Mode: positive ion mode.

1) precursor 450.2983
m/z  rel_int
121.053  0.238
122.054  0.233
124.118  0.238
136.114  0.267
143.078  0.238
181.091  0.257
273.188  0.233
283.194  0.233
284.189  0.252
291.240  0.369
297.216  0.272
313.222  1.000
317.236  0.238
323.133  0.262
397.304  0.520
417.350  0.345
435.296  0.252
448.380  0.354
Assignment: Ion formula probably C22H45NO6P+. Another ion of the same compound would help confirm this. tR 23.1 min.

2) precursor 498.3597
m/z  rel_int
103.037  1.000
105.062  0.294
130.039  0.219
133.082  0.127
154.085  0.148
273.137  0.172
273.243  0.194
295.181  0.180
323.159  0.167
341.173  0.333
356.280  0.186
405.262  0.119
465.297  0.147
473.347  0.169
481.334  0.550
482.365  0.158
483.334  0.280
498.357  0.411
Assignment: Losses from the precursor: NH3 to 481.334. By mass alone: 103.037 C4H7O3+. tR 23.5 min.

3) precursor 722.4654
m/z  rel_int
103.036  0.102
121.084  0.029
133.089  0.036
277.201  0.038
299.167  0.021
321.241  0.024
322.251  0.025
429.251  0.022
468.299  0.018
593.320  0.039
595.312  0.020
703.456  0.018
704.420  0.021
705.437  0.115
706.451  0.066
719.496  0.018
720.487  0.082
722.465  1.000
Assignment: Losses from the precursor: NH3 to 705.437. By mass alone: 121.084 C5H13O3+. tR 23.6 min.

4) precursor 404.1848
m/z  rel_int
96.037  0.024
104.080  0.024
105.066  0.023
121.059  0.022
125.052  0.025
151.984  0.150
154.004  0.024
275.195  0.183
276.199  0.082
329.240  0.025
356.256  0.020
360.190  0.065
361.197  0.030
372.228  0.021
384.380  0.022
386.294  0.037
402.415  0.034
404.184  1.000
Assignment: Losses from the precursor: CO2 to 360.190. By mass alone: 104.080 C3H10N3O+. tR 23.8 min.

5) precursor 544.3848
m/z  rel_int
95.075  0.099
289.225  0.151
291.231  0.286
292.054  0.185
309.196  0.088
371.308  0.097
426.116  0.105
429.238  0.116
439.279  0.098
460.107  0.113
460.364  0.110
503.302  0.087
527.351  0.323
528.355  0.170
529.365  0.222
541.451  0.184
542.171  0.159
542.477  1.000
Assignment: Losses from the precursor: NH3 to 527.351. tR 24.2 min.

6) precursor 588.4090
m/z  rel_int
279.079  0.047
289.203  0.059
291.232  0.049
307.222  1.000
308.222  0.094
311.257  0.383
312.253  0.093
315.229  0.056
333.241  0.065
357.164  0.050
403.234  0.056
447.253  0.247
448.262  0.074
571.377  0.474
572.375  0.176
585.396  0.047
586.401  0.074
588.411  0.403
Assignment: Losses from the precursor: NH3 to 571.377. Ranked ion formulas (unconfirmed): C31H58NO9+ (score 0.25, explains 80%); C38H54NO4+ (score 0.08, explains 80%). tR 24.2 min.

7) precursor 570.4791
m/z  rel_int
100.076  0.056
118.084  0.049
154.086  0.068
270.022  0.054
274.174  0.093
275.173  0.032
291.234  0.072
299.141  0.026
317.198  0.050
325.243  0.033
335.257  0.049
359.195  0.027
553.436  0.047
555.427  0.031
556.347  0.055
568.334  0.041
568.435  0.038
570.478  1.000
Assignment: By mass alone: 118.084 C5H12NO2+. tR 24.4 min.

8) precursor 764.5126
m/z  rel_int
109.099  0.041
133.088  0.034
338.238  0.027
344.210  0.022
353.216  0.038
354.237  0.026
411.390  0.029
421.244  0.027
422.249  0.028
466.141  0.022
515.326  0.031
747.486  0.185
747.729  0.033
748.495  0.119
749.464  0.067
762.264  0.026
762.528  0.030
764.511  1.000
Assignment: Losses from the precursor: NH3 to 747.486. tR 24.4 min.

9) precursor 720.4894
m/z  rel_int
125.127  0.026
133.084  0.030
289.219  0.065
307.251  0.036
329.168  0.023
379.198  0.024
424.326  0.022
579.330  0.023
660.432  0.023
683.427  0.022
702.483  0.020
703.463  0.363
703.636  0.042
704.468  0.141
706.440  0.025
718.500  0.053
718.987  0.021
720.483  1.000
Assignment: Losses from the precursor: NH3 to 703.463. Ranked ion formulas (unconfirmed): C37H70NO12+ (score 0.67, explains 64%). Under C37H70NO12+: peaks explained: 703.463 C37H67O12+, 133.084 C6H13O3+. tR 24.5 min.

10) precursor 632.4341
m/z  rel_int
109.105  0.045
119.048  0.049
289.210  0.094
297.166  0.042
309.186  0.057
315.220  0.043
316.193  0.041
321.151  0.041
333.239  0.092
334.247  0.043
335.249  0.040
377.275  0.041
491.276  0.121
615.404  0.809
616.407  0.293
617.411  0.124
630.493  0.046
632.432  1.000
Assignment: Losses from the precursor: NH3 to 615.404. Ranked ion formulas (unconfirmed): C35H58N3O7+ (score 0.09, explains 92%); C32H62N3O7S+ (score 0.09, explains 92%). tR 24.7 min.

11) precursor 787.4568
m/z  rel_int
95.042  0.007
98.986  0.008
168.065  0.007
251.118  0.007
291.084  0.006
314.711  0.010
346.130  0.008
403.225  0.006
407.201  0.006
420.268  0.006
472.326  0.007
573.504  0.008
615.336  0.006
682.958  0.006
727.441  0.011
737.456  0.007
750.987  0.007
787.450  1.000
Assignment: Ion formula probably C39H72KO13+. Another ion of the same compound would help confirm this. tR 25.3 min.

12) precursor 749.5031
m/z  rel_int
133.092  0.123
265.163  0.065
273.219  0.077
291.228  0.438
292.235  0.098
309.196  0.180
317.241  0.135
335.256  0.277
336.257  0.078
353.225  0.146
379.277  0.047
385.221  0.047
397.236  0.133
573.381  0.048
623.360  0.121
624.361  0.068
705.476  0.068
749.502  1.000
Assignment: Ion formula probably C39H73O13+. This scan alone may not settle the call. tR 25.3 min.

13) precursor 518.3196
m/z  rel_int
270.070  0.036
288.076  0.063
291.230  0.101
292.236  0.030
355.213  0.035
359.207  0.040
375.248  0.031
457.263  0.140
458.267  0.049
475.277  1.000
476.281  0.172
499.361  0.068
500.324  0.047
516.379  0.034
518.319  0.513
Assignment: Fragments: 475.277 C22H45NaO7P+, 457.263 C22H43NaO6P+, 291.230 C17H32NaO2+. Likely the lipid LPE 19:0 (C24H50NO7P, [M+Na]+). tR 26.5 min.

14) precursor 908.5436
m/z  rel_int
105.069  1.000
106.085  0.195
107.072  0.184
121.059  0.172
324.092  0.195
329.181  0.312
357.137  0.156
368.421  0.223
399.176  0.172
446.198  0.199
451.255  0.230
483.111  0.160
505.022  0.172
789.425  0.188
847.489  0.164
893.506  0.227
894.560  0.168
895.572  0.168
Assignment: By mass alone: 106.085 C4H12NO2+. tR 26.8 min.

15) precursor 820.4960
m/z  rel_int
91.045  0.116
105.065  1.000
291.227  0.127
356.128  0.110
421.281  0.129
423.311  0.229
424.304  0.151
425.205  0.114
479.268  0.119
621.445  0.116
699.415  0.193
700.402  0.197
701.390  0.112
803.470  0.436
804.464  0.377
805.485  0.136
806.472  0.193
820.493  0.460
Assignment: Losses from the precursor: NH3 to 803.470. tR 27.1 min.

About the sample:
Organism or sample type: Bacteria (unidentified marine isolate)
Instrument: micrOTOF-Q II
Preparation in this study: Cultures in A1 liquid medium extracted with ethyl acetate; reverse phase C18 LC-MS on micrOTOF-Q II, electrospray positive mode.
Material: bacterial culture extract
Medium: A1 liquid medium
Method: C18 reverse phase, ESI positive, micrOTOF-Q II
Insecticidal activity class: C
Extract: ethyl acetate
Data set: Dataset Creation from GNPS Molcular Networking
